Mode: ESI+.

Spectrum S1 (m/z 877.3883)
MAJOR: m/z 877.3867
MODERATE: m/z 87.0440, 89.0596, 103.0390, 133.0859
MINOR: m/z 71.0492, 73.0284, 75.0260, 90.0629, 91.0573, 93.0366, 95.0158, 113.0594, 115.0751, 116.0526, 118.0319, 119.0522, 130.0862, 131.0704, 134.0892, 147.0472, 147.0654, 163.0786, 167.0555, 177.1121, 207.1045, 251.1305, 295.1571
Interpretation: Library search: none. No formula scored well. Low-mass fragments fit 147.0654 C6H11O4+, 131.0704 C6H11O3+, 130.0862 C6H12NO2+, 115.0751 C6H11O2+, 103.0390 C4H7O3+, 89.0596 C4H9O2+, 87.0440 C4H7O2+, 73.0284 C3H5O2+. Commonly read as 89.0596 (polyethylene glycol unit), though other structures fit. Elutes at 8.7 min.

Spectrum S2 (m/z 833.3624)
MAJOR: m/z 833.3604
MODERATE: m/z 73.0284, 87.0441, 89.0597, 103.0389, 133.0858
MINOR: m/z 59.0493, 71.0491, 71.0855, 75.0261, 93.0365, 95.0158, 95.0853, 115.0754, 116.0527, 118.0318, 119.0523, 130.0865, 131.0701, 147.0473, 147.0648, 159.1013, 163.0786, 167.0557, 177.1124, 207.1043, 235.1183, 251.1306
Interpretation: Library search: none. No formula scored well. Low-mass fragments fit 159.1013 C8H15O3+, 131.0701 C6H11O3+, 130.0865 C6H12NO2+, 115.0754 C6H11O2+, 103.0389 C4H7O3+, 95.0853 C7H11+, 89.0597 C4H9O2+, 87.0441 C4H7O2+, 73.0284 C3H5O2+, 71.0855 C5H11+, 71.0491 C4H7O+, 59.0493 C3H7O+. Commonly read as 89.0597 (polyethylene glycol unit), though other structures fit. Elutes at 8.8 min.

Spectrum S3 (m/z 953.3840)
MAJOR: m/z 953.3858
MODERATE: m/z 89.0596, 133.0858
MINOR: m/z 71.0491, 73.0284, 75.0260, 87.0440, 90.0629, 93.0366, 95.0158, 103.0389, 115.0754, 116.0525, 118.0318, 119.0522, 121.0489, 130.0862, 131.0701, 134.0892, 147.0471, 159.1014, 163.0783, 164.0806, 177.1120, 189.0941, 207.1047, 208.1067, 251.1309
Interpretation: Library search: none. No formula scored well. Low-mass fragments fit 159.1014 C8H15O3+, 130.0862 C6H12NO2+, 115.0754 C6H11O2+, 103.0389 C4H7O3+, 89.0596 C4H9O2+, 87.0440 C4H7O2+, 73.0284 C3H5O2+, 71.0491 C4H7O+. Commonly read as 89.0596 (polyethylene glycol unit), though other structures fit. Elutes at 8.8 min.

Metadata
Source given for the study: built environment
MS platform: Q Exactive
Surface location: WomensRestroom_DoorHandle
Method: C18 positive ESI Q Exactive Plus
Material: metal surface swab
Setting: research building
Extract: 50% ethanol
Project: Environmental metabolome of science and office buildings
